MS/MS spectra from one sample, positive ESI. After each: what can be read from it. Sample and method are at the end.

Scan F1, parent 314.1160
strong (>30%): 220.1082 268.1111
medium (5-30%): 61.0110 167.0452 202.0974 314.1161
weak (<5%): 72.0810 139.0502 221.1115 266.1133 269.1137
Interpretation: Tentative composition C13H20N3O4S+. Retention 3.5 min.
Fragment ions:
- 61.0110 C2H5S+
- 139.0502 C6H7N2O2+
- 167.0452 C7H7N2O3+
- 202.0974 C11H12N3O+
- 220.1082 C11H14N3O2+ (C2H6O2S lost)
- 266.1133 C12H16N3O4+ (CH4S lost)
- 268.1111 C12H18N3O2S+ (CH2O2 lost)
- 314.1161 C13H20N3O4S+ (precursor)

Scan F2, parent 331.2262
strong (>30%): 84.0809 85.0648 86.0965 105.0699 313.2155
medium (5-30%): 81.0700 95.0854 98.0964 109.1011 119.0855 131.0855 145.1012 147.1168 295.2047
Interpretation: Mass differences fit H2O to 313.2155, 2 H2O to 295.2047. Low-mass fragments fit 147.1168 C11H15+, 145.1012 C11H13+, 131.0855 C10H11+, 119.0855 C9H11+, 109.1011 C8H13+, 105.0699 C8H9+, 98.0964 C6H12N+, 95.0854 C7H11+, 86.0965 C5H12N+, 85.0648 C5H9O+, 84.0809 C5H10N+, 81.0700 C6H9+. Retention 3.6 min.

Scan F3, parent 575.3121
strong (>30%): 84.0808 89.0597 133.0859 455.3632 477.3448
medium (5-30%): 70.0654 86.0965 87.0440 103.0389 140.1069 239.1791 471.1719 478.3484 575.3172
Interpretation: Low-mass fragments fit 140.1069 C8H14NO+, 103.0389 C4H7O3+, 89.0597 C4H9O2+, 87.0440 C4H7O2+, 86.0965 C5H12N+, 84.0808 C5H10N+, 70.0654 C4H8N+. Retention 3.8 min.

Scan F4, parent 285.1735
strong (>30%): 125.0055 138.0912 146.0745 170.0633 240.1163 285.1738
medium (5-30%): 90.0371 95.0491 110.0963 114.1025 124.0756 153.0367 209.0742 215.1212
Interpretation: [M+H]+ of C13H24N4OS; a weak lead is CN=C(NC)NCCSCc1ccc(CN(C)C)o1 or something close to it. Class: Organonitrogen compounds. Retention 4.0 min.
Fragment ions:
- 90.0371 C3H8NS+
- 95.0491 C6H7O+
- 110.0963 C7H12N+
- 114.1025 C5H12N3+
- 124.0756 C7H10NO+
- 125.0055 C6H5OS+
- 138.0912 C8H12NO+
- 146.0745 C5H12N3S+
- 153.0367 C8H9OS+
- 170.0633 C8H12NOS+
- 215.1212 C10H19N2OS+ (C3H6N2 lost)
- 240.1163 C11H18N3OS+ (C2H7N lost)
- 285.1738 C13H25N4OS+ (precursor)
Possible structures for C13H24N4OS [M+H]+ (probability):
- CN=C(NC)NCCSCc1ccc(CN(C)C)o1 0.42
- CNC(=CN)NCCSCc1ccc(CN(C)C)o1 0.03
- not listed 0.55

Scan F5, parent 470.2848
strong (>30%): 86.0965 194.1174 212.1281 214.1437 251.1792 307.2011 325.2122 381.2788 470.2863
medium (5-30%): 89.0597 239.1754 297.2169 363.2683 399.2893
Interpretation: Low-mass fragments fit 89.0597 C4H9O2+, 86.0965 C5H12N+. Tentative formulas, best first: C23H40N3O7+ 0.31. Retention 4.1 min.

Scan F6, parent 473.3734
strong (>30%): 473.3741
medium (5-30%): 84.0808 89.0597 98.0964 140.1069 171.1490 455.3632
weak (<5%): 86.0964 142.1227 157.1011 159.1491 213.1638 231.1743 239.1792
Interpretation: Tentative composition C29H49N2O3+. Another ion of the same compound would help confirm this. Retention 4.2 min.
Fragment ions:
- 84.0808 C5H10N+
- 86.0964 C5H12N+
- 98.0964 C6H12N+
- 140.1069 C8H14NO+
- 142.1227 C8H16NO+
- 157.1011 C12H13+
- 159.1491 C8H19N2O+
- 171.1490 C9H19N2O+
- 213.1638 C16H21+
- 231.1743 C16H23O+
- 239.1792 C18H23+
- 455.3632 C29H47N2O2+ (H2O lost)
- 473.3741 C29H49N2O3+ (precursor)

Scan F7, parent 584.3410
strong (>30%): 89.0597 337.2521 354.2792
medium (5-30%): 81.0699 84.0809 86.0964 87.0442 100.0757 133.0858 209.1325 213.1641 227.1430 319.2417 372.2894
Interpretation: Likely formula C30H49NO10 ([M+H]+, ion C30H50NO10+). Class: Steroids and steroid derivatives. Retention 4.2 min.
Fragment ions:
- 81.0699 C6H9+
- 84.0809 C5H10N+
- 86.0964 C5H12N+
- 87.0442 C4H7O2+
- 89.0597 C4H9O2+
- 100.0757 C5H10NO+
- 209.1325 C16H17+
- 213.1641 C16H21+
- 227.1430 C16H19O+
- 319.2417 C24H31+
- 354.2792 C24H36NO+
- 372.2894 C24H38NO2+

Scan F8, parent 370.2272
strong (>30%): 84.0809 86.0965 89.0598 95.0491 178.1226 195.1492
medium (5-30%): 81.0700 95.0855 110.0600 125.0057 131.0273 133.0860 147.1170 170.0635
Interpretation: Low-mass fragments fit 147.1170 C11H15+, 110.0600 C6H8NO+, 95.0855 C7H11+, 95.0491 C6H7O+, 89.0598 C4H9O2+, 86.0965 C5H12N+, 84.0809 C5H10N+, 81.0700 C6H9+. Retention 4.3 min.

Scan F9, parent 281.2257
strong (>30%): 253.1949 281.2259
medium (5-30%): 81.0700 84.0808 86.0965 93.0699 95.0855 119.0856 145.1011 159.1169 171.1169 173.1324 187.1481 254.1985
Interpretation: Mass differences fit C2H4 to 253.1949. Low-mass fragments fit 173.1324 C13H17+, 171.1169 C13H15+, 159.1169 C12H15+, 145.1011 C11H13+, 119.0856 C9H11+, 95.0855 C7H11+, 93.0699 C7H9+, 81.0700 C6H9+. Retention 4.3 min.

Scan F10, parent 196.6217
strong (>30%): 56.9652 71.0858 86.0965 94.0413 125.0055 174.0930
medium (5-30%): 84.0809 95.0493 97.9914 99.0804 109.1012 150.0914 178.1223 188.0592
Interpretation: Unassigned. Retention 4.3 min.

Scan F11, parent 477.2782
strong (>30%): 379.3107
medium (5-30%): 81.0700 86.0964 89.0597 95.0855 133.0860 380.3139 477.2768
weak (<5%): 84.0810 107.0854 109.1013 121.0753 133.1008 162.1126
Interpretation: Tentative formulas, best first: C26H41N2O4S+ 0.61. Assuming C26H41N2O4S+: fragments: 379.3107 C26H39N2+, 109.1013 C8H13+, 107.0854 C8H11+, 95.0855 C7H11+, 86.0964 C5H12N+, 84.0810 C5H10N+, 81.0700 C6H9+. Retention 4.4 min.

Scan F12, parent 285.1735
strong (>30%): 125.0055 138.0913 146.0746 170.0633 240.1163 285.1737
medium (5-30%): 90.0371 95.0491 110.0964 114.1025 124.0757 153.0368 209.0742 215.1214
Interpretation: [M+H]+ of C13H24N4OS; a weak lead is CN=C(NC)NCCSCc1ccc(CN(C)C)o1 or something close to it. Retention 4.7 min.
Fragment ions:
- 90.0371 C3H8NS+
- 95.0491 C6H7O+
- 110.0964 C7H12N+
- 114.1025 C5H12N3+
- 124.0757 C7H10NO+
- 125.0055 C6H5OS+
- 138.0913 C8H12NO+
- 146.0746 C5H12N3S+
- 153.0368 C8H9OS+
- 170.0633 C8H12NOS+
- 215.1214 C10H19N2OS+ (C3H6N2 lost)
- 240.1163 C11H18N3OS+ (C2H7N lost)
- 285.1737 C13H25N4OS+ (precursor)
Possible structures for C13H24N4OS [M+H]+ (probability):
- CN=C(NC)NCCSCc1ccc(CN(C)C)o1 0.42
- CNC(=CN)NCCSCc1ccc(CN(C)C)o1 0.03
- not listed 0.55

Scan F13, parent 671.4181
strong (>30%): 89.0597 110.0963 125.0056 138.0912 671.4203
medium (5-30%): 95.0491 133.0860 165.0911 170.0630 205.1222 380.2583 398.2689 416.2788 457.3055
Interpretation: Low-mass fragments fit 138.0912 C8H12NO+, 110.0963 C7H12N+, 95.0491 C6H7O+, 89.0597 C4H9O2+. Retention 4.7 min.

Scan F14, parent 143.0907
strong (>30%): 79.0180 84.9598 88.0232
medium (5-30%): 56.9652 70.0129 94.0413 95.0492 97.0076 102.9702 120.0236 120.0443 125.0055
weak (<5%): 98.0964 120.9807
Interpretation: Unknown. Retention 4.8 min.

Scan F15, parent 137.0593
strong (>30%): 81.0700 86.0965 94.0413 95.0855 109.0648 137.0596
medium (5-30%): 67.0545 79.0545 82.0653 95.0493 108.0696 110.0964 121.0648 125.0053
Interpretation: Mass differences fit CO to 109.0648, C2H2O to 95.0493. Low-mass fragments fit 121.0648 C8H9O+, 109.0648 C7H9O+, 95.0493 C6H7O+, 86.0965 C5H12N+, 81.0700 C6H9+, 79.0545 C6H7+, 67.0545 C5H7+. Retention 4.9 min.

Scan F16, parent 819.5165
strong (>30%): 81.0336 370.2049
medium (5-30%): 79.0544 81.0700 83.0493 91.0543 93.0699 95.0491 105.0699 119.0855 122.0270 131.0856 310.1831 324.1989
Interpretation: Low-mass fragments fit 131.0856 C10H11+, 119.0855 C9H11+, 105.0699 C8H9+, 95.0491 C6H7O+, 93.0699 C7H9+, 91.0543 C7H7+, 83.0493 C5H7O+, 81.0700 C6H9+, 81.0336 C5H5O+, 79.0544 C6H7+. Retention 5.1 min.

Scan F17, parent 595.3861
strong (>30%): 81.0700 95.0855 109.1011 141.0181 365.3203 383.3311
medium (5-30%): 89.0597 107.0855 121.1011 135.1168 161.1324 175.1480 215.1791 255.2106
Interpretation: Low-mass fragments fit 161.1324 C12H17+, 135.1168 C10H15+, 121.1011 C9H13+, 109.1011 C8H13+, 107.0855 C8H11+, 95.0855 C7H11+, 89.0597 C4H9O2+, 81.0700 C6H9+. Retention 5.2 min.

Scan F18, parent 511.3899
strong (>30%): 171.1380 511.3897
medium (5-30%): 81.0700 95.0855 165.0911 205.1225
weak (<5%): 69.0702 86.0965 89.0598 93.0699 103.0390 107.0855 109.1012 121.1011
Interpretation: Low-mass fragments fit 171.1380 C10H19O2+, 121.1011 C9H13+, 109.1012 C8H13+, 107.0855 C8H11+, 103.0390 C4H7O3+, 95.0855 C7H11+, 93.0699 C7H9+, 89.0598 C4H9O2+, 86.0965 C5H12N+, 81.0700 C6H9+, 69.0702 C5H9+. Tentative formulas, best first: C32H51N2O3+ 0.31. Retention 5.2 min.

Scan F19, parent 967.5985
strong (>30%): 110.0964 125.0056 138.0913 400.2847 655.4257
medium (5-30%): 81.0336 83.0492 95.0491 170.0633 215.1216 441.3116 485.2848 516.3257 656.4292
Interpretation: Low-mass fragments fit 138.0913 C8H12NO+, 110.0964 C7H12N+, 95.0491 C6H7O+, 83.0492 C5H7O+, 81.0336 C5H5O+. Retention 5.4 min.

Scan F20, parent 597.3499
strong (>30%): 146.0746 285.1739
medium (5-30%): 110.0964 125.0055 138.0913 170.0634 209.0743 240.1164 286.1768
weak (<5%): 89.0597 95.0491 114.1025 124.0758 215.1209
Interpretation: Low-mass fragments fit 138.0913 C8H12NO+, 110.0964 C7H12N+. Retention 5.4 min.

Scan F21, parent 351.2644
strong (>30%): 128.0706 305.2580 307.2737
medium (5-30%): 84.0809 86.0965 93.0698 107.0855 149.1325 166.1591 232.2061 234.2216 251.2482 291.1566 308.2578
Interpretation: Tentative composition C20H35N2O3+. Retention 5.6 min.
Fragment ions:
- 84.0809 C5H10N+
- 86.0965 C5H12N+
- 93.0698 C7H9+
- 107.0855 C8H11+
- 128.0706 C6H10NO2+
- 149.1325 C11H17+
- 166.1591 C11H20N+
- 232.2061 C16H26N+
- 234.2216 C16H28N+
- 251.2482 C16H31N2+
- 305.2580 C19H33N2O+ (CH2O2 lost)
- 307.2737 C19H35N2O+ (CO2 lost)
- 308.2578 C19H34NO2+ (HNCO lost)

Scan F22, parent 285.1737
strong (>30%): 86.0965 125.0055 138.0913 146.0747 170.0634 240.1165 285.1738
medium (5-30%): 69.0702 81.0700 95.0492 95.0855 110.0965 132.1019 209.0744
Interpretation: [M+H]+ of C13H24N4OS; a weak lead is CN=C(NC)NCCSCc1ccc(CN(C)C)o1 or something close to it. Class: Organonitrogen compounds. Retention 5.7 min.
Fragment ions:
- 69.0702 C5H9+
- 81.0700 C6H9+
- 86.0965 C5H12N+
- 95.0492 C6H7O+
- 95.0855 C7H11+
- 110.0965 C7H12N+
- 125.0055 C6H5OS+
- 138.0913 C8H12NO+
- 146.0747 C5H12N3S+
- 170.0634 C8H12NOS+
- 240.1165 C11H18N3OS+ (C2H7N lost)
- 285.1738 C13H25N4OS+ (precursor)
Possible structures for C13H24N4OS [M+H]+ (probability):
- CN=C(NC)NCCSCc1ccc(CN(C)C)o1 0.40
- CNC(=CN)NCCSCc1ccc(CN(C)C)o1 0.03
- not listed 0.57

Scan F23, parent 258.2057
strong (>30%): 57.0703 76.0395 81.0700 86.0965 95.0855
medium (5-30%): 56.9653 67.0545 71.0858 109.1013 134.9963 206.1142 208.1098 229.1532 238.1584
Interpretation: A weak lead: FA 12:0 amide of glycine, C14H27NO3, [M+H]+. Retention 5.7 min.
Fragment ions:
- 57.0703 C4H9+
- 67.0545 C5H7+
- 71.0858 C5H11+
- 76.0395 C2H6NO2+
- 81.0700 C6H9+
- 86.0965 C5H12N+
- 95.0855 C7H11+
- 109.1013 C8H13+

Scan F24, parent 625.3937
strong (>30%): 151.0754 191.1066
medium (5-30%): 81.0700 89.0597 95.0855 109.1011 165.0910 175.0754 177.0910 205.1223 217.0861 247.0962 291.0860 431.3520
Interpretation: Likely formula C34H56O10 ([M+H]+, ion C34H57O10+). Retention 5.7 min.
Fragment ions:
- 81.0700 C6H9+
- 95.0855 C7H11+
- 109.1011 C8H13+
- 151.0754 C9H11O2+
- 165.0910 C10H13O2+
- 175.0754 C11H11O2+
- 177.0910 C11H13O2+
- 191.1066 C12H15O2+
- 205.1223 C13H17O2+
- 217.0861 C13H13O3+
- 247.0962 C14H15O4+
- 291.0860 C15H15O6+
- 431.3520 C28H47O3+

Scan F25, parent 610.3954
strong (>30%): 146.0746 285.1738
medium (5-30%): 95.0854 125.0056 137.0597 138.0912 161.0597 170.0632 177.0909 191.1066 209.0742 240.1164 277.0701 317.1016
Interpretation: Low-mass fragments fit 138.0912 C8H12NO+, 95.0854 C7H11+. Retention 5.8 min.

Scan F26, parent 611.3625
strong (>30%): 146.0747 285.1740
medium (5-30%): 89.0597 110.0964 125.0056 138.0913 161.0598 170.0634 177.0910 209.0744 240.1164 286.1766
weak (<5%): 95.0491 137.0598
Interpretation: Low-mass fragments fit 138.0913 C8H12NO+, 110.0964 C7H12N+, 89.0597 C4H9O2+. Retention 5.8 min.

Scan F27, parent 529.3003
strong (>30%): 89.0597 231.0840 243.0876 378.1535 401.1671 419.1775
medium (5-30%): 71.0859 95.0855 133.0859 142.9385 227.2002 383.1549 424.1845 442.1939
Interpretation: Low-mass fragments fit 95.0855 C7H11+, 89.0597 C4H9O2+, 71.0859 C5H11+. Retention 5.8 min.

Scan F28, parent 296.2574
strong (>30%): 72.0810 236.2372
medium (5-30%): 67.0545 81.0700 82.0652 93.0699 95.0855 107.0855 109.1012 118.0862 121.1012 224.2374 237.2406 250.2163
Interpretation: Probably Cer 18:1;O2, C18H35NO3, as [M+H-H2O]+. Retention 6.0 min.
Fragment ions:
- 67.0545 C5H7+
- 72.0810 C4H10N+
- 81.0700 C6H9+
- 82.0652 C5H8N+
- 93.0699 C7H9+
- 95.0855 C7H11+
- 107.0855 C8H11+
- 109.1012 C8H13+
- 118.0862 C5H12NO2+
- 121.1012 C9H13+
- 224.2374 C15H30N+ (C3H4O2 lost)
- 236.2372 C16H30N+ (C2H4O2 lost)
- 250.2163 C16H28NO+ (C2H6O lost)

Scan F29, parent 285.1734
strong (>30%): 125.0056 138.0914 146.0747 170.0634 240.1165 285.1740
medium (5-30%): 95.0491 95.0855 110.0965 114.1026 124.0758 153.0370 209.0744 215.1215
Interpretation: [M+H]+ of C13H24N4OS; a weak lead is CN=C(NC)NCCSCc1ccc(CN(C)C)o1 or something close to it. Class: Organonitrogen compounds. Retention 6.2 min.
Fragment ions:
- 95.0491 C6H7O+
- 95.0855 C7H11+
- 110.0965 C7H12N+
- 114.1026 C5H12N3+
- 124.0758 C7H10NO+
- 125.0056 C6H5OS+
- 138.0914 C8H12NO+
- 146.0747 C5H12N3S+
- 153.0370 C8H9OS+
- 170.0634 C8H12NOS+
- 215.1215 C10H19N2OS+ (C3H6N2 lost)
- 240.1165 C11H18N3OS+ (C2H7N lost)
- 285.1740 C13H25N4OS+ (precursor)
Possible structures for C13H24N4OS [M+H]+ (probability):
- CN=C(NC)NCCSCc1ccc(CN(C)C)o1 0.42
- CNC(=CN)NCCSCc1ccc(CN(C)C)o1 0.03
- not listed 0.55

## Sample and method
Organism or sample type: Homo sapiens
Instrument: Q Exactive
Study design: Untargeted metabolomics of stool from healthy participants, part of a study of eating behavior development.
Method: C18 RP-UHPLC, Q Exactive, positive mode
Extract: ethanol-water (9:1)
Clinical group: healthy
Material: stool
Data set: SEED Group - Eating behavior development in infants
Keywords: Metabolomics
